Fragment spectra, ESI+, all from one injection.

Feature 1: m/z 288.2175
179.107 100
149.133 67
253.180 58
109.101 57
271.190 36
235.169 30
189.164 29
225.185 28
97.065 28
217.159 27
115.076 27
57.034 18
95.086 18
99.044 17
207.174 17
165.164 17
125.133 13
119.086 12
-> Likely formula C15H26O4 ([M+NH4]+, ion C15H30NO4+). Retention time: 336 s.
Peak formulas, by exact mass: 57.034 C3H5O+; 95.086 C7H11+; 97.065 C6H9O+; 99.044 C5H7O2+; 109.101 C8H13+; 115.076 C6H11O2+; 119.086 C9H11+; 125.133 C9H17+; 149.133 C11H17+; 165.164 C12H21+; 189.164 C14H21+ loss of CH9NO4; 207.174 C14H23O+ loss of CH7NO3; 217.159 C15H21O+ loss of H9NO3; 225.185 C14H25O2+ loss of CH5NO2; 235.169 C15H23O2+ loss of 2 H2O + NH3; 253.180 C15H25O3+ loss of H2O + NH3; 271.190 C15H27O4+ loss of NH3

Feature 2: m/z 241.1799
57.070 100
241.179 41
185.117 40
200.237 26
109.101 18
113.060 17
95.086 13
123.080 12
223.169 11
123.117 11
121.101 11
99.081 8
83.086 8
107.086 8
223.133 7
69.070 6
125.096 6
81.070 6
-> Likely formula C14H24O3 ([M+H]+, ion C14H25O3+). Retention time: 345 s.
Peak formulas, by exact mass: 57.070 C4H9+; 69.070 C5H9+; 81.070 C6H9+; 83.086 C6H11+; 95.086 C7H11+; 99.081 C6H11O+; 107.086 C8H11+; 109.101 C8H13+; 113.060 C6H9O2+; 121.101 C9H13+; 123.080 C8H11O+; 123.117 C9H15+; 125.096 C8H13O+; 185.117 C10H17O3+ loss of C4H8; 223.169 C14H23O2+ loss of H2O; 241.179 C14H25O3+ (precursor)

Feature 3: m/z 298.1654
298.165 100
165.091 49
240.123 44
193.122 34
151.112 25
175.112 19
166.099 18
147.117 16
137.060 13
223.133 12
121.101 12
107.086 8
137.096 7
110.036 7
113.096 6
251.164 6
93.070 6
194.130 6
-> Likely formula C15H23NO5 ([M+H]+, ion C15H24NO5+). Retention time: 381 s.
Peak formulas, by exact mass: 93.070 C7H9+; 107.086 C8H11+; 110.036 C6H6O2+•; 113.096 C7H13O+; 121.101 C9H13+; 137.060 C8H9O2+; 137.096 C9H13O+; 147.117 C11H15+; 151.112 C10H15O+; 165.091 C10H13O2+; 166.099 C10H14O2+•; 175.112 C12H15O+; 193.122 C12H17O2+; 194.130 C12H18O2+•; 223.133 C13H19O3+ loss of C2H5NO2; 240.123 C12H18NO4+ loss of C3H6O; 298.165 C15H24NO5+ (precursor)

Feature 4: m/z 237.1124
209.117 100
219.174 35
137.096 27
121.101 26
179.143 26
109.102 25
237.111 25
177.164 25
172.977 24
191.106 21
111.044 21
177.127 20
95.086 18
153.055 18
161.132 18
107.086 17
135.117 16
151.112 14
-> The ion is C13H17O4+. This scan alone may not settle the call. Retention time: 390 s.
Peak formulas, by exact mass: 95.086 C7H11+; 107.086 C8H11+; 109.102 C8H13+; 111.044 C6H7O2+; 121.101 C9H13+; 135.117 C10H15+; 137.096 C9H13O+; 151.112 C10H15O+ loss of C3H2O3; 153.055 C8H9O3+ loss of C5H8O; 191.106 C12H15O2+ loss of CH2O2; 209.117 C12H17O3+ loss of CO; 237.111 C13H17O4+ (precursor)

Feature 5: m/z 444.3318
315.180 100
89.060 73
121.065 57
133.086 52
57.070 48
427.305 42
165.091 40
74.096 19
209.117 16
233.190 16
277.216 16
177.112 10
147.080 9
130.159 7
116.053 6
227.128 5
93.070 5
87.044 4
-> [M+NH4]+ of C24H42O6, probably CC(C)(C)CC(C)(C)c1ccc(OCCOCCOCCOCCOCCO)cc1. Likely class: Benzene and substituted derivatives. Retention time: 396 s.
Chance of each structure for C24H42O6 [M+NH4]+: CC(C)(C)CC(C)(C)c1ccc(OCCOCCOCCOCCOCCO)cc1: 0.77; other: 0.23
Peak formulas, by exact mass: 57.070 C4H9+ (*C(C)(C)C); 93.070 C7H9+; 121.065 C8H9O+; 147.080 C10H11O+; 165.091 C10H13O2+; 209.117 C12H17O3+; 227.128 C12H19O4+; 233.190 C16H25O+ (*CCOc1ccc(C(C)(C)CC(C)(C)C)cc1); 315.180 C16H27O6+ (*c1ccc(OCCOCCOCCOCCOCCO)cc1); 427.305 C24H43O6+ loss of NH3

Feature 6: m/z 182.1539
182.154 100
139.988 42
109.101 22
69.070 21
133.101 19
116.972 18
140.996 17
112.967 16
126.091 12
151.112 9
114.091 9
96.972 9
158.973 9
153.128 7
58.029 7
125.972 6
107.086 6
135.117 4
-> Likely formula C11H19NO ([M+H]+, ion C11H20NO+). Retention time: 401 s.

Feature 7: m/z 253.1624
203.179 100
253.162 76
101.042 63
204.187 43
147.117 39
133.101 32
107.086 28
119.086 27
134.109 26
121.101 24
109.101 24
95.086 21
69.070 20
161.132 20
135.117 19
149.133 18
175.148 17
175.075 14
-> Best ion formula, uncertain: C15H25OS+. Retention time: 432 s.
Peak formulas, by exact mass: 69.070 C5H9+; 95.086 C7H11+; 101.042 C5H9S+; 107.086 C8H11+; 109.101 C8H13+; 119.086 C9H11+; 121.101 C9H13+; 133.101 C10H13+; 134.109 C10H14+•; 135.117 C10H15+; 147.117 C11H15+; 149.133 C11H17+; 161.132 C12H17+ loss of C3H8OS; 175.148 C13H19+ loss of C2H6OS; 203.179 C15H23+ loss of H2OS; 204.187 C15H24+•; 253.162 C15H25OS+ (precursor)

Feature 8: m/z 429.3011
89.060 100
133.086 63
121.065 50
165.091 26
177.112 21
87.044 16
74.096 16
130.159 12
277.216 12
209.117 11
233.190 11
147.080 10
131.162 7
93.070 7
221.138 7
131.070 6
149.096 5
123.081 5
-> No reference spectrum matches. Formula: undetermined. Low-mass fragments fit 130.159 C8H20N+, 93.070 C7H9+, 89.060 C4H9O2+, 87.044 C4H7O2+, 74.096 C4H12N+. Possible markers: 89.060 (polyethylene glycol unit). Retention time: 486 s.

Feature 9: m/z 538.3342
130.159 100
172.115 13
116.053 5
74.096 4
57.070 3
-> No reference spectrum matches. Candidate ion formulas, none certain: C26H53NO6PS+, score 0.18. Low-mass fragments fit 130.159 C8H20N+. Retention time: 495 s.

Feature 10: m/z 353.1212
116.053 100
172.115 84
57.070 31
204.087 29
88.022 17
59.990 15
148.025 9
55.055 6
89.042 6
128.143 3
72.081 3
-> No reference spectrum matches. Formula: undetermined. Low-mass fragments fit 57.070 C4H9+, 55.055 C4H7+. Retention time: 587 s.

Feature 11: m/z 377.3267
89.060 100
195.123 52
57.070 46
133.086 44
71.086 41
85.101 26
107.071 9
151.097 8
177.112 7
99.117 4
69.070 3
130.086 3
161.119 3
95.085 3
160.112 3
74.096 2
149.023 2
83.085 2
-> [M+H]+ of C21H44O5; a weak lead is 2-[2-[2-(2-tridecoxyethoxy)ethoxy]ethoxy]ethanol, CCCCCCCCCCCCCOCCOCCOCCOCCO or something close to it. Likely class: Organooxygen compounds. Retention time: 638 s.
Chance of each structure for C21H44O5 [M+H]+: 2-[2-[2-(2-tridecoxyethoxy)ethoxy]ethoxy]ethanol, CCCCCCCCCCCCCOCCOCCOCCOCCO: 0.58; other: 0.42
Peak formulas, by exact mass: 57.070 C4H9+; 71.086 C5H11+; 85.101 C6H13+; 107.071 C4H11O3+; 151.097 C6H15O4+; 195.123 C8H19O5+

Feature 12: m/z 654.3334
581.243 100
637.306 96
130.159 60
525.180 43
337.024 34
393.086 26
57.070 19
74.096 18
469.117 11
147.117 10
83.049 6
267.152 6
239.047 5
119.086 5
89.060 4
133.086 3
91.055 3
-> Best ion formula, uncertain: C33H54NO8P2+. Retention time: 673 s.
Peak formulas, by exact mass: 57.070 C4H9+; 83.049 C5H7O+; 119.086 C9H11+; 147.117 C11H15+; 239.047 C11H12O4P+; 337.024 C11H15O8P2+; 393.086 C15H23O8P2+; 469.117 C21H27O8P2+; 525.180 C25H35O8P2+; 581.243 C29H43O8P2+ loss of C4H11N; 637.306 C33H51O8P2+ loss of NH3

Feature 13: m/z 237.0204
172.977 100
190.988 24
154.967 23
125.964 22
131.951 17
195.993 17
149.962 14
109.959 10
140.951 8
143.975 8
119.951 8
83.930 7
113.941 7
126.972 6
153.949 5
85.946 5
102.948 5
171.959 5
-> Reads as inorganic or metal-containing ion. Retention time: 706 s.

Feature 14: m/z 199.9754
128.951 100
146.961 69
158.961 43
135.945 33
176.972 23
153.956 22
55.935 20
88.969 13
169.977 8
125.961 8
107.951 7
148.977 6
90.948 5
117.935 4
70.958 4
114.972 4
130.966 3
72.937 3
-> Reads as inorganic or metal-containing ion. Retention time: 715 s.

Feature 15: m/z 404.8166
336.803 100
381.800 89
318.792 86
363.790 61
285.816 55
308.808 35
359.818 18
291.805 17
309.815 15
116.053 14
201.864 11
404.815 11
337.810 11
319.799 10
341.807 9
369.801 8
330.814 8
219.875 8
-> Reads as inorganic or metal-containing ion. Retention time: 719 s.

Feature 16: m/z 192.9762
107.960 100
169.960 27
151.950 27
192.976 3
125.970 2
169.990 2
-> Reads as inorganic or metal-containing ion. Retention time: 720 s.

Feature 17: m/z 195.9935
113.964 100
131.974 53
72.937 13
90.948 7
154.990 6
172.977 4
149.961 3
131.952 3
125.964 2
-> Reads as inorganic or metal-containing ion. Retention time: 725 s.

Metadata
Source given for the study: Cyanobacteria
MS platform: Q Exactive
Preparation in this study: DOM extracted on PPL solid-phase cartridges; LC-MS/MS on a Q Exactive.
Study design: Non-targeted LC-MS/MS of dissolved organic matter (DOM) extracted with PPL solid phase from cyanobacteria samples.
Extract: PPL solid phase extraction
Material: dissolved organic matter PPL extract
Study: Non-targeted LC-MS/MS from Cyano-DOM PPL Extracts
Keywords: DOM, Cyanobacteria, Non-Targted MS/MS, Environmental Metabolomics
